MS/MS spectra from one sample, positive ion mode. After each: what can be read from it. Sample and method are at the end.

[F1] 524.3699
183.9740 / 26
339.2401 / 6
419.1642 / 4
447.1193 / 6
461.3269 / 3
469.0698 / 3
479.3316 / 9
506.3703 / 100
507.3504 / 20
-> Tentative composition C26H55NO7P+. A better scan would help confirm this. Much of the strong signal is not assigned to this ion. Retention time: 1632 s.

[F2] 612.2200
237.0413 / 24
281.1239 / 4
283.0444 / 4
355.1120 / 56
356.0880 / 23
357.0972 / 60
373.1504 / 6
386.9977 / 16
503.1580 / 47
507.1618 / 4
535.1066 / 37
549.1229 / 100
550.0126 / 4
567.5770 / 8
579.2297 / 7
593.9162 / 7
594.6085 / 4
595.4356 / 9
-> Reads as siloxane background ion. A better scan would help confirm this. (p = 0.93). Retention time: 1643 s.

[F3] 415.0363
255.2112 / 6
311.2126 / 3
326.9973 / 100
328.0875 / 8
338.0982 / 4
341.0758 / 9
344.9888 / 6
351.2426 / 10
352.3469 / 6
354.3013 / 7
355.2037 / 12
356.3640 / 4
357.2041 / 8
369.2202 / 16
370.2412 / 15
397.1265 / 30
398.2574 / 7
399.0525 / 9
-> Reads as inorganic or metal-containing ion. A better scan would help confirm this. (p = 0.78). Retention time: 1647 s.

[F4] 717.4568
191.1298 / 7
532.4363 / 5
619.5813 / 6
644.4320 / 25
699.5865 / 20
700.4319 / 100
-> Tentative composition C42H61N4O6+. (p = 0.56). Retention time: 1667 s.
Annotated peaks: 191.1298: C10H15N4+; 644.4320: C41H58NO5+ (CH3N3O lost); 700.4319: C42H58N3O6+ (NH3 lost)

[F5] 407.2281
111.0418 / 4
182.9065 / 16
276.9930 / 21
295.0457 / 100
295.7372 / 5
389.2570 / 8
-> Composition C20H39O4S2+; not identified further. A better scan would help confirm this. Much of the strong signal is not assigned to this ion. Retention time: 1685 s.

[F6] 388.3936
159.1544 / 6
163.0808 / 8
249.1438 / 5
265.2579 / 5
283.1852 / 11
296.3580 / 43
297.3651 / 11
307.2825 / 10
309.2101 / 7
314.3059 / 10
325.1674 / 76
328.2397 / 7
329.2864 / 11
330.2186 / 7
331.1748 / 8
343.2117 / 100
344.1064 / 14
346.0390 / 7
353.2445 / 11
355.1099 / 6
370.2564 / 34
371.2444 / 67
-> Composition C27H50N+; not identified further. A better scan would help confirm this. Retention time: 1691 s.

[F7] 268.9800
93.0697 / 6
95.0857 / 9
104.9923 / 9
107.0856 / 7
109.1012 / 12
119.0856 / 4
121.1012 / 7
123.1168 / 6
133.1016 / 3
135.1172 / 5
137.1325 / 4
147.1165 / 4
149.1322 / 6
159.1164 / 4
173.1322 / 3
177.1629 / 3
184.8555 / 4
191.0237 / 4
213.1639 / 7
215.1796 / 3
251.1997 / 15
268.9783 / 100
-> Formula: undetermined. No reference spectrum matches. Retention time: 1694 s.

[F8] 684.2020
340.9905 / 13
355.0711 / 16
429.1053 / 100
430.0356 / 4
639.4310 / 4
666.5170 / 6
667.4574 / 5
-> Reads as siloxane background ion. A better scan would help confirm this. (p = 0.93). Retention time: 1696 s.

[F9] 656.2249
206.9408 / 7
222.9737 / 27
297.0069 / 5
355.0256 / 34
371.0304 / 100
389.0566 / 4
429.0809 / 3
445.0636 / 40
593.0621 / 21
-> Reads as siloxane background ion. A better scan would help confirm this. (p = 0.93). Retention time: 1698 s.

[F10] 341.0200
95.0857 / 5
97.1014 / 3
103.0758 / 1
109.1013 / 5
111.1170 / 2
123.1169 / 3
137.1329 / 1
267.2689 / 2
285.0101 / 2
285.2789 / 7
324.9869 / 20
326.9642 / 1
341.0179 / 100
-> Small ions: 137.1329 C10H17+, 123.1169 C9H15+, 111.1170 C8H15+, 109.1013 C8H13+, 97.1014 C7H13+, 95.0857 C7H11+. Formula: undetermined. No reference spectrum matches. Retention time: 1706 s.

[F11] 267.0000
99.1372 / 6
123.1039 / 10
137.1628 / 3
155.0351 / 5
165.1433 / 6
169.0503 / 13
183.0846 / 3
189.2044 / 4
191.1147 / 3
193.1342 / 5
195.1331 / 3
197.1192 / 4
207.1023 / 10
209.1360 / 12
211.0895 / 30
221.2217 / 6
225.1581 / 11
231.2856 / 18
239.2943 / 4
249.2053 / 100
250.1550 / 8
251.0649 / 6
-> Reads as inorganic or metal-containing ion. A better scan would help confirm this. (p = 0.77). Retention time: 1708 s.

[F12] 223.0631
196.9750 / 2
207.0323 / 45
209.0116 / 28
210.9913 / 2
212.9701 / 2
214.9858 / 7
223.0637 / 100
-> Reads as siloxane background ion. (p = 0.95). Retention time: 1709 s.

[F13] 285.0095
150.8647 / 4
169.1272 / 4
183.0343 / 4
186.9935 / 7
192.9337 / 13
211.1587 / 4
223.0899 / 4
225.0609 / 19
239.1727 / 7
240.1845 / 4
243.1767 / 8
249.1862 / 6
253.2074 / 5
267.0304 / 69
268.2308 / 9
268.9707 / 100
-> Reads as inorganic or metal-containing ion. A better scan would help confirm this. (p = 0.78). Retention time: 1710 s.

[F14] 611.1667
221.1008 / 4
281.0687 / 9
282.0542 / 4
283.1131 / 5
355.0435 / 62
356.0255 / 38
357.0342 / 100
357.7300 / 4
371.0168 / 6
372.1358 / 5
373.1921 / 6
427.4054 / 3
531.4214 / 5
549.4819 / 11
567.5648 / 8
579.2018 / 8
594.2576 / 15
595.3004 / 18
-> Reads as siloxane background ion. A better scan would help confirm this. (p = 0.93). Retention time: 1715 s.

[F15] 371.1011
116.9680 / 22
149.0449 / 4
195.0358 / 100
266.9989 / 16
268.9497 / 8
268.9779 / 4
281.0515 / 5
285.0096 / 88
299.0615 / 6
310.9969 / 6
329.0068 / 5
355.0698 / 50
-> Reads as siloxane background ion. (p = 0.95). Retention time: 1721 s.

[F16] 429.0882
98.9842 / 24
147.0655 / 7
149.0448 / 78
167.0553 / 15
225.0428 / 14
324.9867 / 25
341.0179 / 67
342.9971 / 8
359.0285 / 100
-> Reads as siloxane background ion. (p = 0.95). Retention time: 1725 s.

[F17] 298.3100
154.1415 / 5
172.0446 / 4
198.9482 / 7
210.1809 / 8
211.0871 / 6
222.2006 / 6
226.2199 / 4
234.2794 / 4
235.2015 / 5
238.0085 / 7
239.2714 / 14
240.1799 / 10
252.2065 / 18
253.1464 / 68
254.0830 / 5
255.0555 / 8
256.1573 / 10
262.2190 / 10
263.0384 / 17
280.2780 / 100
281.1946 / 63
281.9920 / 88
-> Tentative composition C19H40NO+. Retention time: 1727 s.

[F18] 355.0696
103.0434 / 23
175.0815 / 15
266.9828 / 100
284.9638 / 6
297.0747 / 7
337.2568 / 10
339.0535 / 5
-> Reads as siloxane background ion. A better scan would help confirm this. (p = 0.93). Retention time: 1736 s.

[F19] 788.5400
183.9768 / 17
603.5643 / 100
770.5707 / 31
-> Tentative composition C42H79NO10P+. (p = 0.72). Retention time: 1745 s.

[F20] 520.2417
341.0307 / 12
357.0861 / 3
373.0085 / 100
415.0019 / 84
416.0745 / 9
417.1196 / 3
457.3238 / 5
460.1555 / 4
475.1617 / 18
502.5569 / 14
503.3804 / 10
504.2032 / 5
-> Reads as siloxane background ion. A better scan would help confirm this. (p = 0.93). Retention time: 1749 s.

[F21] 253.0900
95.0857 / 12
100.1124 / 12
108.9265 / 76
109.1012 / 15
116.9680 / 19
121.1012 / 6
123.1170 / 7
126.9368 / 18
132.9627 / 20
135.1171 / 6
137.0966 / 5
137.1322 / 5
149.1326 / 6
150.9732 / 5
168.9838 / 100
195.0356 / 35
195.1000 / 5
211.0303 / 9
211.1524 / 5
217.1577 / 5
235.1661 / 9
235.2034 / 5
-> Small ions: 149.1326 C11H17+, 137.0966 C9H13O+, 135.1171 C10H15+, 123.1170 C9H15+, 121.1012 C9H13+, 109.1012 C8H13+, 95.0857 C7H11+. Formula: undetermined. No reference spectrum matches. Retention time: 1751 s.

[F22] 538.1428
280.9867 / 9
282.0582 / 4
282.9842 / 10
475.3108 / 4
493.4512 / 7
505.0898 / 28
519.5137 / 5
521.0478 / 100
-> Reads as siloxane background ion. A better scan would help confirm this. (p = 0.87). Retention time: 1754 s.

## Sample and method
Source: Mus musculus
Acquired on: LTQ Orbitrap Velos
Study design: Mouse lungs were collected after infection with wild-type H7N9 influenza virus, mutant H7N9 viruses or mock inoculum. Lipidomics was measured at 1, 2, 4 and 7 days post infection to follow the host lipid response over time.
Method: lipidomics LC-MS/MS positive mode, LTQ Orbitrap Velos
Material: lung
Time: 2 days
Data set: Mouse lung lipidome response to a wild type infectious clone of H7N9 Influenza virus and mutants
